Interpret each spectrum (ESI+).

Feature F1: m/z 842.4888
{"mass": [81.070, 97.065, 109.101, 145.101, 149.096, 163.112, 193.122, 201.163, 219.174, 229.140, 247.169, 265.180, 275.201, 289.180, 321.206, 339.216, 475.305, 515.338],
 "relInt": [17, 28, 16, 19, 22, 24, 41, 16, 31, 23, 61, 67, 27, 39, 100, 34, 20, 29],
 "label": ["C6H9+", "C6H9O+", "C8H13+", "C11H13+", "C10H13O+", "C11H15O+", "C12H17O2+", "C15H21+", "C15H23O+", "", "C16H23O2+", "C16H25O3+", "C18H27O2+", "C18H25O3+", "C19H29O4+", "C19H31O5+", "C28H43O6+", "C31H47O6+"]}
Identity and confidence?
Ion formula probably C43H72NO15+. Confidence 0.79. Observed at 10.2 min.

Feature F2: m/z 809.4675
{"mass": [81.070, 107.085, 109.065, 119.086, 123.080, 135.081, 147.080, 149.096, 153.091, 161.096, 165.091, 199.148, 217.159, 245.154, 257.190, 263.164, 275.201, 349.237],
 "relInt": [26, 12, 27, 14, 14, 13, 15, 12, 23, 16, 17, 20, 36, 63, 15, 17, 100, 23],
 "label": ["C6H9+", "C8H11+", "C7H9O+", "C9H11+", "C8H11O+", "C9H11O+", "C10H11O+", "C10H13O+", "C9H13O2+", "C11H13O+", "C10H13O2+", "C15H19+", "C15H21O+", "C16H21O2+", "C18H25O+", "C16H23O3+", "C18H27O2+", "C21H33O4+"]}
What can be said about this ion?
Ion formula probably C43H69O14+. Confidence 0.78. Observed at 10.3 min.

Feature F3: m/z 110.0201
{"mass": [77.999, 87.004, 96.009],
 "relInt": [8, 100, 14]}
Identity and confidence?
Likely magnesium adduct ion: MgC2H4N3O+. Confidence 0.92. Observed at 10.2 min.

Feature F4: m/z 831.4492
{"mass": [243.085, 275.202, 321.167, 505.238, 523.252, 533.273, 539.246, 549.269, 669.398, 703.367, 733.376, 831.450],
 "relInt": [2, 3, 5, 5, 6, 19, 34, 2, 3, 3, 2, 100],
 "label": ["C9H16NaO6+", "", "C16H26NaO5+", "", "C25H40NaO10+", "C27H42NaO9+", "C25H40NaO11+", "C29H41O10+", "C37H58NaO9+", "", "C37H58NaO13+ loss of C6H10O", "precursor"]}
Identity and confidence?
Ion C43H68NaO14+, likely [M+Na]+ of C43H68O14; structure open. Confidence 0.85. Observed at 10.3 min.

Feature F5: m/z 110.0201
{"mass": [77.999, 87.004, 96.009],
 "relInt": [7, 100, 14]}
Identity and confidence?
Likely magnesium adduct ion: MgC2H4N3O+. Confidence 0.92. Observed at 10.1 min.

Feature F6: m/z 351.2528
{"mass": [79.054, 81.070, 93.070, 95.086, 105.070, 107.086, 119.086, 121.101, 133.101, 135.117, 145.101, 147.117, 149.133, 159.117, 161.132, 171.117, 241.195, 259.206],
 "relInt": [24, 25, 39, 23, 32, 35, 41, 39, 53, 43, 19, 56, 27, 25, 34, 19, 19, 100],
 "label": ["C6H7+", "C6H9+", "C7H9+", "C7H11+", "C8H9+", "C8H11+", "C9H11+", "C9H13+", "C10H13+", "C10H15+", "C11H13+", "C11H15+", "C11H17+", "C12H15+", "C12H17+", "C13H15+", "C18H25+", "C18H27O+ loss of C3H8O3"]}
What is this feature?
Ion C21H35O4+, likely [M+H]+ of C21H34O4; structure open. Confidence 0.93. Observed at 10.2 min.

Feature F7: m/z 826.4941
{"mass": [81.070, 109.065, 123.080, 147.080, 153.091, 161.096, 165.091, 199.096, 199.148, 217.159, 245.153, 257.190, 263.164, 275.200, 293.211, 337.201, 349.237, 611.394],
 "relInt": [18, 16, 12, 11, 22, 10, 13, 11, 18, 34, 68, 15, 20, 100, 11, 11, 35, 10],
 "label": ["C6H9+", "C7H9O+", "C8H11O+", "C10H11O+", "C9H13O2+", "C11H13O+", "C10H13O2+", "C10H15O4+", "C15H19+", "C15H21O+", "C16H21O2+", "C18H25O+", "C16H23O3+", "C18H27O2+", "C18H29O3+", "C19H29O5+", "C21H33O4+", ""]}
What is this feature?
Ion C43H72NO14+, likely [M+NH4]+ of C43H68O14; structure open. Confidence 0.81. Observed at 10.3 min.

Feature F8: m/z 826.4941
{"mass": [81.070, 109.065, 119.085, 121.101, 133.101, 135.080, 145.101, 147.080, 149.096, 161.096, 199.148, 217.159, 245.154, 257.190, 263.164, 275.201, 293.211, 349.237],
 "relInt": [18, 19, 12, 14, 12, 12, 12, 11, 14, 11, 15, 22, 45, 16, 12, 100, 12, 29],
 "label": ["C6H9+", "C7H9O+", "C9H11+", "C9H13+", "C10H13+", "C9H11O+", "C11H13+", "C10H11O+", "C10H13O+", "C11H13O+", "C15H19+", "C15H21O+", "C16H21O2+", "C18H25O+", "C16H23O3+", "C18H27O2+", "C18H29O3+", "C21H33O4+"]}
What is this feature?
Ion C43H72NO14+, likely [M+NH4]+ of C43H68O14; structure open. Confidence 0.81. Observed at 10.3 min.

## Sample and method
Species: Arabidopsis thaliana
Instrument: Q Exactive
Genotype: tt4-2 mutant expressing kava SPS1
Title: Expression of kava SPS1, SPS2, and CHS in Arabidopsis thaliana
Keywords: kava, Piper methysticum
